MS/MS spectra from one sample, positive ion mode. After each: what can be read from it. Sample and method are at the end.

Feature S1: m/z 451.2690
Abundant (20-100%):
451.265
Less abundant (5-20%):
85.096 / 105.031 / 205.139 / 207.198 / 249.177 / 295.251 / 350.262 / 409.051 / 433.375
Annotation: Ion formula probably C23H40NaO7+. Another ion of the same compound would help confirm this. Observed at 308 s.

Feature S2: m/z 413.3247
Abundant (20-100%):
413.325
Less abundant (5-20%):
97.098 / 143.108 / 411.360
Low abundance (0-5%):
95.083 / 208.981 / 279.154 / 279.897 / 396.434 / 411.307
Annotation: Ion formula probably C22H46NaO5+. Another ion of the same compound would help confirm this. Observed at 310 s.

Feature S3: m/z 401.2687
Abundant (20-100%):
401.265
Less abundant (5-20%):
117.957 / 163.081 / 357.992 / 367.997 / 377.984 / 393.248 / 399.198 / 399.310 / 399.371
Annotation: The ion is C23H38NaO4+. Another ion of the same compound would help confirm this. Observed at 311 s.

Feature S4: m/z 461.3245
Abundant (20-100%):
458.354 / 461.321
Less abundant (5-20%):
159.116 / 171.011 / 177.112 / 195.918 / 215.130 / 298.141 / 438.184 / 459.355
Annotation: Ion formula probably C28H45O5+. A better scan would help confirm this. Observed at 315 s.

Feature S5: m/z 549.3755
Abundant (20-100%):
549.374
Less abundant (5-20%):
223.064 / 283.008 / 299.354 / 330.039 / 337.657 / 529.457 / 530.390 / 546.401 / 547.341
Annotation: Ion formula probably C32H53O7+. A better scan would help confirm this. Observed at 316 s.

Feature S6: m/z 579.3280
Abundant (20-100%):
180.989 [C4H6O6P+] / 262.995 / 319.059 / 449.194 [C20H34O9P+] / 523.263 [C24H44O10P+ (C4H8 lost)] / 579.328 [C28H52O10P+ precursor]
Less abundant (5-20%):
244.984 [C8H6O7P+] / 375.122 / 393.135 / 505.257 [C24H42O9P+ (C4H10O lost)]
Annotation: Likely formula C28H51O10P ([M+H]+, ion C28H52O10P+). Another ion of the same compound would help confirm this. Estimated probability 0.77. Observed at 317 s.

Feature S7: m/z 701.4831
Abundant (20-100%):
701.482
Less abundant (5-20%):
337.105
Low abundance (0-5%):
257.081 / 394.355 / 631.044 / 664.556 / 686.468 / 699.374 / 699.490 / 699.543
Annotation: Ion formula probably C36H70NaO11+. A better scan would help confirm this. Observed at 328 s.

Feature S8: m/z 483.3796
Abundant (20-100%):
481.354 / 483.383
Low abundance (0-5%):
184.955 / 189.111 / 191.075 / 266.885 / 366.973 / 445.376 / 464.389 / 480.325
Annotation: Ion formula probably C30H52NaO3+. A better scan would help confirm this. Observed at 331 s.

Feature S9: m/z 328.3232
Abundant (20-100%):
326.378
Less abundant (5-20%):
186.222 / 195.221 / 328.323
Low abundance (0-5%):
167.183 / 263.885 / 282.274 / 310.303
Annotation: Ion formula probably C20H42NO2+. A better scan would help confirm this. Much of the strong signal is not assigned to this ion. Observed at 335 s.

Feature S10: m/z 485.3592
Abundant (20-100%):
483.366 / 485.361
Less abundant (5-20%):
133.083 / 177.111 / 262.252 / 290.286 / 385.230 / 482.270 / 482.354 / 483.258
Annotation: Ion formula probably C29H50NaO4+. Another ion of the same compound would help confirm this. Observed at 337 s.

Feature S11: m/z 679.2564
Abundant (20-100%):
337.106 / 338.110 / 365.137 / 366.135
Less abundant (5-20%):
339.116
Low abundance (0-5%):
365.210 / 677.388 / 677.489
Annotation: Tentative formulas, best first: C33H43O15+ 0.33. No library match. Observed at 338 s.

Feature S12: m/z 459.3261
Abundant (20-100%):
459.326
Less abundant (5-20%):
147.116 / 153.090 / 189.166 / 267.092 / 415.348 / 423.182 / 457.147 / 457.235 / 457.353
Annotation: Ion formula probably C30H44NaO2+. Another ion of the same compound would help confirm this. Observed at 344 s.

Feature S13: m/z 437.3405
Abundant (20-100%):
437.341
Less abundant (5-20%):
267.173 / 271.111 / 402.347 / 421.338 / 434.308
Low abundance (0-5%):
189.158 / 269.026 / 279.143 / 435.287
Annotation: Ion formula probably C30H45O2+. A better scan would help confirm this. Observed at 344 s.

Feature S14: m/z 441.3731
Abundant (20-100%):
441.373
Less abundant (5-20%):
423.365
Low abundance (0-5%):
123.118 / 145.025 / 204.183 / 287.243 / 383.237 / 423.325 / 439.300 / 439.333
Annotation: Ion formula probably C30H49O2+. Observed at 348 s.

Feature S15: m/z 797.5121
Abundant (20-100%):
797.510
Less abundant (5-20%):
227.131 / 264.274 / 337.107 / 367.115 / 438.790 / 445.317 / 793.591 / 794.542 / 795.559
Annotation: Ion formula probably C45H75NaO8P+. Another ion of the same compound would help confirm this. Observed at 351 s.

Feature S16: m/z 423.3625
Abundant (20-100%):
327.268 [C23H35O+ (C7H12 lost)] / 423.362 [C30H47O+ precursor]
Less abundant (5-20%):
109.098 / 121.101 [C9H13+] / 203.180 [C15H23+] / 205.195 [C15H25+] / 217.194 [C16H25+] / 219.176 [C15H23O+] / 328.271 / 339.271
Annotation: Likely formula C30H46O ([M+H]+, ion C30H47O+). Estimated probability 0.80. Observed at 359 s.

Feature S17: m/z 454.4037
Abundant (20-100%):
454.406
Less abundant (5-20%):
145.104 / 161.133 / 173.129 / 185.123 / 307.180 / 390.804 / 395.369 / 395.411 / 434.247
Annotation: Ion formula probably C31H52NO+. Another ion of the same compound would help confirm this. Observed at 360 s.

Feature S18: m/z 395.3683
Abundant (20-100%):
395.368 [C29H47+ precursor]
Less abundant (5-20%):
81.066 / 133.100 [C10H13+] / 145.100 [C11H13+] / 159.116 [C12H15+]
Low abundance (0-5%):
97.098 / 111.115 / 147.115 [C11H15+] / 173.132 [C13H17+] / 241.195 [C18H25+]
Annotation: Ion formula probably C29H47+. Estimated probability 0.88. Observed at 361 s.
Chance of each structure: Ikshusterol, CCC(CCC(C)C1CCC2C3C(O)C=C4CC(O)CCC4(C)C3CCC12C)C(C)C as [M+H-2H2O]+: 19%; Stigmast-4-ene-3,6-diol, CCC(CCC(C)C1CCC2C3CC(O)C4=CC(O)CCC4(C)C3CCC12C)C(C)C as [M+H-2H2O]+: 4%; CCC(CCC(C)C1CCC2C3C=CC4=CC=CCC4(C)C3CCC12C)C(C)C as [M+H]+: 4%; something else: 73%

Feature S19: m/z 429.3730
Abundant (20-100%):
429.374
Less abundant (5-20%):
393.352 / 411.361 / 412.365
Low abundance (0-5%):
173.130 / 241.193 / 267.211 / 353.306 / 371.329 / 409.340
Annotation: The ion is C29H49O2+. Observed at 365 s.

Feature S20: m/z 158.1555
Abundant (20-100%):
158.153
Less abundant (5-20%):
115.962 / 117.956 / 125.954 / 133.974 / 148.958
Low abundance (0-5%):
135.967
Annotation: Ion formula probably C9H20NO+. A better scan would help confirm this. Observed at 368 s.

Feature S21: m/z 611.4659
Abundant (20-100%):
423.363 [C30H47O+] / 424.364
Less abundant (5-20%):
411.868 / 425.366 / 611.462 [C39H63O5+ precursor]
Low abundance (0-5%):
203.172 / 222.137 / 241.095 / 272.237 / 376.059
Annotation: Likely formula C39H62O5 ([M+H]+, ion C39H63O5+). A better scan would help confirm this. Estimated probability 0.81. Observed at 373 s.

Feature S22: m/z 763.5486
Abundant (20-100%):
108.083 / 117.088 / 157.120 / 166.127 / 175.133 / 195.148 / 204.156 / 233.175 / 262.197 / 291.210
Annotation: No formula scored well. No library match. Observed at 373 s.

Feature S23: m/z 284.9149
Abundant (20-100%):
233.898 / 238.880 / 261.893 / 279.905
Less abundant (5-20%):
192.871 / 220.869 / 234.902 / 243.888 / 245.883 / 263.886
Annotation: Likely inorganic or metal-containing ion. A better scan would help confirm this. Estimated probability 0.78. Observed at 405 s.

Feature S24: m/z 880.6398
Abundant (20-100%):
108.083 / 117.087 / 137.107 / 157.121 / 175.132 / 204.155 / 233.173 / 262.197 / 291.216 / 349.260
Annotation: No formula scored well. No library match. Observed at 413 s.

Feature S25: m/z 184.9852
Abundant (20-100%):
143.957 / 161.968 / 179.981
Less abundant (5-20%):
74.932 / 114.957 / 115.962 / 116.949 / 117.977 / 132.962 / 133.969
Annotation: Likely inorganic or metal-containing ion. A better scan would help confirm this. Estimated probability 0.78. Observed at 433 s.

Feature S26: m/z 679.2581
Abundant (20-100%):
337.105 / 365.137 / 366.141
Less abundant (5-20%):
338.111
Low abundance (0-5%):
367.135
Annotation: Tentative formulas, best first: C33H43O15+ 0.52. If right, neutral C33H42O15, [M+H]+. Under C33H43O15+: assigned ions: 365.137 C22H21O5+, 337.105 C20H17O5+. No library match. Observed at 435 s.

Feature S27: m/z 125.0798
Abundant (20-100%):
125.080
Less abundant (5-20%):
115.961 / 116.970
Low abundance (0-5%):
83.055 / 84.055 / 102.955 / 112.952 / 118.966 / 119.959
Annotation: Likely inorganic or metal-containing ion. Estimated probability 0.80. Observed at 449 s.

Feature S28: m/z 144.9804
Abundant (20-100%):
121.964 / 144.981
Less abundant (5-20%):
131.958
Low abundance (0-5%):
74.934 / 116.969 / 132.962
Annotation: Likely inorganic or metal-containing ion. Estimated probability 0.80. Observed at 451 s.

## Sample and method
Organism or sample type: Homo sapiens
MS platform: maXis
Study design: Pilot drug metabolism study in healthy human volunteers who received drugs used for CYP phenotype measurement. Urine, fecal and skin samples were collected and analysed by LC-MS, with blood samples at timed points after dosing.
Clinical group: healthy
Material: feces
Dataset: DrugMetabolism
